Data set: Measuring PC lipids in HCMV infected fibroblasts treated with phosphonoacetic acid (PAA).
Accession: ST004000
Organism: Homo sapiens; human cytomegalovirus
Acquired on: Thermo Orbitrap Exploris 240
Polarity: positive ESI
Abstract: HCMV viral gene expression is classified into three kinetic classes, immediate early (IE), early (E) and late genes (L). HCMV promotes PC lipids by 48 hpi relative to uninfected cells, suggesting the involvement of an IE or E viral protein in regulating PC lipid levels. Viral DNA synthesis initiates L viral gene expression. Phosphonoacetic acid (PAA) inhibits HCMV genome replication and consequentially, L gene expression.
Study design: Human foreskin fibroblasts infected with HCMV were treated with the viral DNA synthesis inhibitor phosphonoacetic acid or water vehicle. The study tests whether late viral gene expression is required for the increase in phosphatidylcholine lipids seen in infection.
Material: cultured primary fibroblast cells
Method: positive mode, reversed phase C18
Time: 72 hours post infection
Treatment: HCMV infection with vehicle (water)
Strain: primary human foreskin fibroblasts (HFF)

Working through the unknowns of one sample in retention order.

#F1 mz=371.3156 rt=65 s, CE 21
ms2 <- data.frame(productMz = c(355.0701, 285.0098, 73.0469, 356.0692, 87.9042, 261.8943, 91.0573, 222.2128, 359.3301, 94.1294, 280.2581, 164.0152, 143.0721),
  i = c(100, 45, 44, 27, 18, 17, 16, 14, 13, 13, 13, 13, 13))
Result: Likely siloxane background ion. The spectrum may be mixed.

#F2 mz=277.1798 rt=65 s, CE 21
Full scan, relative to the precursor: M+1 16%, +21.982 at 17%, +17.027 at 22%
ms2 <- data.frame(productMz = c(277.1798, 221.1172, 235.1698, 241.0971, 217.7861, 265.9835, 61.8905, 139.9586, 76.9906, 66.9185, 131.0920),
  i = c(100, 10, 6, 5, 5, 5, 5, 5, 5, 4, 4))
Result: Ion formula probably C17H25O3+.

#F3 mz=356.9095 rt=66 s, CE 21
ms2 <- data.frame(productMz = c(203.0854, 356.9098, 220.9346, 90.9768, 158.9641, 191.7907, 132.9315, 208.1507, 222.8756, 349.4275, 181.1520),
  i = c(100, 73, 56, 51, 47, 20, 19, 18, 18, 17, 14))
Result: Likely inorganic or metal-containing ion.

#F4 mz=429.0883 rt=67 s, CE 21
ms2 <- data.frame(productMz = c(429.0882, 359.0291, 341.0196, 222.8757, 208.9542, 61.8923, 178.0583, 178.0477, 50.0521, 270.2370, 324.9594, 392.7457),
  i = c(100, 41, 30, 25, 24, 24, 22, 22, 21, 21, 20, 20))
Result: Likely siloxane background ion. A better scan would help confirm this. The spectrum may be mixed.

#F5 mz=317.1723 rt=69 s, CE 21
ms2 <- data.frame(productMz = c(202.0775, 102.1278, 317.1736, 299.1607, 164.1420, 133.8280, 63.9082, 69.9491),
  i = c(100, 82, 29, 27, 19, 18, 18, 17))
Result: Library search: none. Formula: undetermined. The spectrum may be mixed.

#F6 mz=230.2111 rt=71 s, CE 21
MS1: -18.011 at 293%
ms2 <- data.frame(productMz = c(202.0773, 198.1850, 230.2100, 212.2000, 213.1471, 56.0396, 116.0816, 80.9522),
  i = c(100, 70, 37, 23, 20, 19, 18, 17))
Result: Ion formula probably C13H28NO2+. Much of the strong signal is not assigned to this ion.

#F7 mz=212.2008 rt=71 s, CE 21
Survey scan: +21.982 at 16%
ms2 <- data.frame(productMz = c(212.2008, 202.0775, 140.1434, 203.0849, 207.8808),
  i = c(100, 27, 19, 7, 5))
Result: Ion formula probably C13H26NO+. A better scan would help confirm this.

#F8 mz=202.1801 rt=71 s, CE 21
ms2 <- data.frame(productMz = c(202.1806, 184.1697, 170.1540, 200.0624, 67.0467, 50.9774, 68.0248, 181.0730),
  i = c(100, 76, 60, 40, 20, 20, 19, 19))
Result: Ion formula C11H24NO2+; adduct and structure open. A better scan would help confirm this.
Candidates for C11H23NO2 [M+H]+, with the chance of each: 11-aminoundecanoicacid, NCCCCCCCCCCC(=O)O 0.20; none of these 0.80
Annotated peaks: 170.1540 = C10H20NO+ (CH4O lost); 184.1697 = C11H22NO+ (H2O lost); 202.1806 = C11H24NO2+ precursor

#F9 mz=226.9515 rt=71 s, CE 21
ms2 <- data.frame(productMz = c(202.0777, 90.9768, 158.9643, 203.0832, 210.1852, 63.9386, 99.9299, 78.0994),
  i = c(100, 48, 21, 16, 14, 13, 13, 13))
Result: Likely salt cluster ion: C3HO4F3Na3+.

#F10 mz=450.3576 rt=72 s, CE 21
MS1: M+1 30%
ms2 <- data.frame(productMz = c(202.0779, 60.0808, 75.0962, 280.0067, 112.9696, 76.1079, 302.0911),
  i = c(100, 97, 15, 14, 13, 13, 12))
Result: Ion formula probably C27H48NO4+.

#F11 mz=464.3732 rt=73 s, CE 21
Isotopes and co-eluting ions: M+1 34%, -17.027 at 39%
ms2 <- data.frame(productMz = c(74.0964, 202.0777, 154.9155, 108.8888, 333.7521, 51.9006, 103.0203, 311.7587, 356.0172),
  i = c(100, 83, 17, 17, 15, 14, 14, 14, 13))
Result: Ion formula probably C28H50NO4+.

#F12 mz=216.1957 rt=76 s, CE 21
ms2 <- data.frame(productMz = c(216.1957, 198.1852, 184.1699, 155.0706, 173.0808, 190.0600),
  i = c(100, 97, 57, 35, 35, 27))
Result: C12H26NO2+; most likely C12H25NO2 as [M+H]+. No structure assigned.
Annotated peaks: 184.1699 = C11H22NO+ (CH4O lost); 198.1852 = C12H24NO+ (H2O lost); 216.1957 = C12H26NO2+ precursor

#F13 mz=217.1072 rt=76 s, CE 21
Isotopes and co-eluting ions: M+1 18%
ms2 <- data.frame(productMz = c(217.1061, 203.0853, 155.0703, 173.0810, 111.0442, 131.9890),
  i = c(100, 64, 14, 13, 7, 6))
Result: Ion formula probably C10H17O5+. A better scan would help confirm this.

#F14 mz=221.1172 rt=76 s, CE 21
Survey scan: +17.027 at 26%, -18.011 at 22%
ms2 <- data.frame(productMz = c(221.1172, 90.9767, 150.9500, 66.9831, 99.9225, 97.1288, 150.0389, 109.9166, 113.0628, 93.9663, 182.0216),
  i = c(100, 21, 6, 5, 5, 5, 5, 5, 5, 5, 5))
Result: Ion formula probably C13H17O3+. Possibly formed in the source.

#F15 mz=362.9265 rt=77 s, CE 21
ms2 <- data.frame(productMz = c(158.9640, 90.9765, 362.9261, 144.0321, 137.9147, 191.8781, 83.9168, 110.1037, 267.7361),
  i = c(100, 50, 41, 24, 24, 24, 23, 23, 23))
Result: Likely inorganic or metal-containing ion.

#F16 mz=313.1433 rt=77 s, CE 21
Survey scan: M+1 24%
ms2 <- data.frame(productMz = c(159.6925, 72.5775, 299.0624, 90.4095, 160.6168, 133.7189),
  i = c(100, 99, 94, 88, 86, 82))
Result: Ion formula C19H21O4+; adduct and structure open. A better scan would help confirm this. Much of the strong signal is not assigned to this ion.

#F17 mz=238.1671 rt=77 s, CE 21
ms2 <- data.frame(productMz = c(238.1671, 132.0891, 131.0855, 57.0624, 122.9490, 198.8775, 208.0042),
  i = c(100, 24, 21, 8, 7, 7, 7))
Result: Ion formula C18H21+; adduct and structure open. The selected precursor is its M+1 isotope peak.

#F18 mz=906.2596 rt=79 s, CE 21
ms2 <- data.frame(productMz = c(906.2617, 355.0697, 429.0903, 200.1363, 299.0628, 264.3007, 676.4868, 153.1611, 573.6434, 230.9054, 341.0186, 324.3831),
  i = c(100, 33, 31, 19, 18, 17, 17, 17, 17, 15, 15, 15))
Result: Likely siloxane background ion. A better scan would help confirm this.

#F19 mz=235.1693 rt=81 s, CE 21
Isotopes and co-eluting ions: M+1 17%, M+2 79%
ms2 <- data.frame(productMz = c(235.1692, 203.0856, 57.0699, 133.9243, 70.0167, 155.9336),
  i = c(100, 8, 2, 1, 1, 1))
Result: Ion formula probably C15H23O2+. A better scan would help confirm this.
